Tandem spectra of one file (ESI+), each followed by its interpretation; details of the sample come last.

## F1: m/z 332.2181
173.1286;100% <C8H17N2O2+> | 201.1236;25% <C9H17N2O3+> | 86.0965;22% <C5H12N+> | 72.0810;20% <C4H10N+> | 70.0654;17% <C4H8N+> | 101.0710;17% <C4H9N2O+> | 187.1442;16% <C9H19N2O2+> | 74.0602;12% <C3H8NO+> | 174.1322;11% | 129.1023;10% <C6H13N2O+> | 187.1105;10% <C13H15O+> | 120.0808;10% <C8H10N+> | 84.0808;8% <C5H10N+> | 128.1071;7% <C7H14NO+> | 159.0916;7% <C10H11N2+> | 84.0444;6% <C4H6NO+> | 132.1021;6% <C6H14NO2+> | 116.0708;5% <C5H10NO2+> | 132.0810;5% <C9H10N+> | 170.0600;5% <C11H8NO+> | 56.0499;5% <C3H6N+> | 130.0864;4% <C6H12NO2+> | 215.1391;4% <C10H19N2O3+> | 130.0654;4% | 136.0759;3% | 199.1110;3% | 187.0900;3% | 110.0713;3% | 202.1269;3% | 147.1149;3%
What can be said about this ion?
Ion C15H30N3O5+, likely [M+H]+ of C15H29N3O5; structure open. (p = 0.95). RT 1.7 min.
Chance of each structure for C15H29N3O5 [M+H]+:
Thr-Val-Leu, CC(C)CC(NC(=O)C(NC(=O)C(N)C(C)O)C(C)C)C(=O)O 0.20
Thr-Val-Ile, CCC(C)C(NC(=O)C(NC(=O)C(N)C(C)O)C(C)C)C(=O)O 0.14
other 0.66

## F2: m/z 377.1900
70.0654;100% <C4H8N+> | 112.0757;66% <C6H10NO+> | 323.1959;65% | 116.0707;52% <C5H10NO2+> | 257.1491;40% <C12H21N2O4+> | 86.0964;32% <C5H12N+> | 164.1070;30% <C10H14NO+> | 120.0808;28% <C8H10N+> | 200.1281;24% <C10H18NO3+> | 341.1760;21% | 279.1333;20% <C14H19N2O4+ (loss of C2H10O4)> | 215.1388;20% <C10H19N2O3+> | 72.0810;18% <C4H10N+> | 231.0972;18% <C9H15N2O5+> | 84.0808;17% <C5H10N+> | 136.0759;16% <C8H10NO+> | 324.1989;15% | 218.1023;13% <C9H16NO5+> | 169.1335;12% <C9H17N2O+> | 166.1227;12% <C10H16NO+> | 96.0443;11% <C5H6NO+> | 104.0528;11% | 233.0954;8% | 188.0729;7% | 182.1175;7% <C10H16NO2+> | 261.0894;7% | 197.1284;7% <C10H17N2O2+> | 74.0602;7% <C3H8NO+> | 235.1438;7% <C13H19N2O2+> | 232.1185;6% <C10H18NO5+> | 341.2113;6% | 258.1563;6% | 84.0443;6% <C4H6NO+> | 277.1949;5% | 81.0336;5% <C5H5O+> | 110.0714;5%
Best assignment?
Ion C16H29N2O8+, likely [M+H]+ of C16H28N2O8; structure open. (p = 0.74). RT 1.7 min.

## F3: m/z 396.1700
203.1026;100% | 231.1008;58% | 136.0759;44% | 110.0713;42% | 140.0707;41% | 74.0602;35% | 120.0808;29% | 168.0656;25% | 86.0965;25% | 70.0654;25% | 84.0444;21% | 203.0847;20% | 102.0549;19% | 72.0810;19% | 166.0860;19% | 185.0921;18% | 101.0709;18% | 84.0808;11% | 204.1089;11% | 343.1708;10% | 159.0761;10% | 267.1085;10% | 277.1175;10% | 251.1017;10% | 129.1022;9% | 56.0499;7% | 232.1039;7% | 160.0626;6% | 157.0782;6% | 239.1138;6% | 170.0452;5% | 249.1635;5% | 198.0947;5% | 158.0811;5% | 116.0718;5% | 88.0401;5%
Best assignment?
Low-mass fragments fit 159.0761 C6H11N2O3+, 120.0808 C8H10N+, 102.0549 C4H8NO2+, 101.0709 C4H9N2O+, 86.0965 C5H12N+, 84.0808 C5H10N+, 84.0444 C4H6NO+, 74.0602 C3H8NO+, 72.0810 C4H10N+, 70.0654 C4H8N+, 56.0499 C3H6N+. Commonly read as 120.0808 (phenylalanine immonium), 86.0965 (leucine or isoleucine immonium), 84.0444 (glutamate or glutamine fragment), though other structures fit. RT 1.7 min.

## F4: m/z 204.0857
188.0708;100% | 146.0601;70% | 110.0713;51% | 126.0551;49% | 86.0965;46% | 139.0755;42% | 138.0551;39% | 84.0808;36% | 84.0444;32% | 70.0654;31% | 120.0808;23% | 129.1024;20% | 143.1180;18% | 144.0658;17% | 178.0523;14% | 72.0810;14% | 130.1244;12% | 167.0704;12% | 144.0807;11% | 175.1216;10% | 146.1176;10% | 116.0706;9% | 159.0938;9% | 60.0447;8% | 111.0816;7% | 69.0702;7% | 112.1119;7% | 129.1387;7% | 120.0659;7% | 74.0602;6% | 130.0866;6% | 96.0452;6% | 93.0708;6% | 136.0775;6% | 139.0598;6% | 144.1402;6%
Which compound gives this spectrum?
Composition C8H14NO5+; not identified further. RT 1.7 min.

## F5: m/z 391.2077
149.0234;100% <C8H5O3+> | 355.1862;55% <C17H27N2O6+ (loss of 2 H2O)> | 307.1642;33% <C16H23N2O4+ (loss of CH8O4)> | 230.1385;30% <C11H20NO4+> | 86.0965;28% <C5H12N+> | 116.0707;16% <C5H10NO2+> | 70.0654;16% <C4H8N+> | 71.0857;16% <C5H11+> | 120.0808;14% <C8H10N+> | 356.1894;12% | 167.0339;11% <C8H7O4+> | 57.0703;10% <C4H9+> | 212.1281;10% <C11H18NO3+> | 72.0810;10% <C4H10N+> | 150.0267;10% | 373.1969;9% <C17H29N2O7+ (loss of H2O)> | 166.0529;9% | 296.1208;9% | 164.1070;8% <C10H14NO+> | 308.1674;8% | 84.0808;8% <C5H10N+> | 229.1544;8% <C11H21N2O3+> | 132.0809;6% <C9H10N+> | 242.1019;6% <C11H16NO5+> | 391.2078;6% <C17H31N2O8+ (precursor)> | 187.0869;5% <C11H11N2O+> | 129.1024;5% <C6H13N2O+> | 279.0945;5% | 159.0917;5% <C10H11N2+> | 231.1419;5% | 84.0444;4% <C4H6NO+> | 110.0713;4% | 245.1115;4% | 147.1128;4% | 216.1120;3% | 250.1156;3%
What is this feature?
Tentative composition C17H31N2O8+. A better scan would help confirm this. (p = 0.66). RT 1.7 min.
Chance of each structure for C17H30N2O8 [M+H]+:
CC(C)CC(NCC(=O)C(O)C(O)C(O)CO)C(=O)N1CCCC1C(=O)O (in silico) 0.11
other 0.89

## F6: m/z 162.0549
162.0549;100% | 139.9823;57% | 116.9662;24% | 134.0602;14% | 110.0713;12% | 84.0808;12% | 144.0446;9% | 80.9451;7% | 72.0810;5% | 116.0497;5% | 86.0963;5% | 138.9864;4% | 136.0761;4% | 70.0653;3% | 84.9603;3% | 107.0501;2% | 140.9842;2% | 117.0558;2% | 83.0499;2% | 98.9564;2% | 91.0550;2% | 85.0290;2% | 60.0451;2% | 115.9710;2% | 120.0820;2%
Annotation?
Composition C9H8NO2+; not identified further. A better scan would help confirm this. RT 1.7 min.

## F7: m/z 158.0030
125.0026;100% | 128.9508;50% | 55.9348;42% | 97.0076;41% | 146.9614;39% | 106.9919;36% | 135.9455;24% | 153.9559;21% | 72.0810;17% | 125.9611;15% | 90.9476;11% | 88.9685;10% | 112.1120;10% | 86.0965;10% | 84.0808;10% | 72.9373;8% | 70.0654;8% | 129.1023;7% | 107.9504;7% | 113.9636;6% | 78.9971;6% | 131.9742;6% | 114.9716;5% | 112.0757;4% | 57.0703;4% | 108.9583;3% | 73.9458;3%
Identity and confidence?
Likely inorganic or metal-containing ion. A better scan would help confirm this. (p = 0.78). RT 1.7 min.

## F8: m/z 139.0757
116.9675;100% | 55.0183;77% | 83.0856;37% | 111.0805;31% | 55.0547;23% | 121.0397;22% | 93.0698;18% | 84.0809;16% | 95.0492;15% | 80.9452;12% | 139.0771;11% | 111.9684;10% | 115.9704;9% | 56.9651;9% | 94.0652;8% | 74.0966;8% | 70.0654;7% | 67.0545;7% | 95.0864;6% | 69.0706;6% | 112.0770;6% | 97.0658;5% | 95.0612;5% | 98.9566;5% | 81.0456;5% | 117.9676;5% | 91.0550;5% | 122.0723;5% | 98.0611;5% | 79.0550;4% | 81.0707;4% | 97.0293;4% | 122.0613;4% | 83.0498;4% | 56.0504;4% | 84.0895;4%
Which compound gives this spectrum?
Losses from the precursor: CO to 111.0805, CH2O2 to 93.0698. Low-mass fragments fit 97.0658 C6H9O+, 95.0864 C7H11+, 95.0612 C5H7N2+, 94.0652 C6H8N+, 93.0698 C7H9+, 83.0856 C6H11+, 81.0456 C4H5N2+, 74.0966 C4H12N+, 70.0654 C4H8N+, 69.0706 C5H9+, 67.0545 C5H7+, 55.0547 C4H7+, 55.0183 C3H3O+. RT 1.7 min.

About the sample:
Organism or sample type: Mus musculus
Acquired on: Q Exactive
Study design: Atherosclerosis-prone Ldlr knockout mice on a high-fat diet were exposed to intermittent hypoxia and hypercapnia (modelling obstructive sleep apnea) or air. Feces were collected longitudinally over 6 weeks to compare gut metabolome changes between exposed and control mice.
Medium: high-fat diet
Treatment: intermittent hypoxia and hypercapnia
Time: age 16 weeks
Method: RPLC positive mode Q Exactive
Genotype: Ldlr knockout
Material: feces
Health: obstructive sleep apnea model
Title: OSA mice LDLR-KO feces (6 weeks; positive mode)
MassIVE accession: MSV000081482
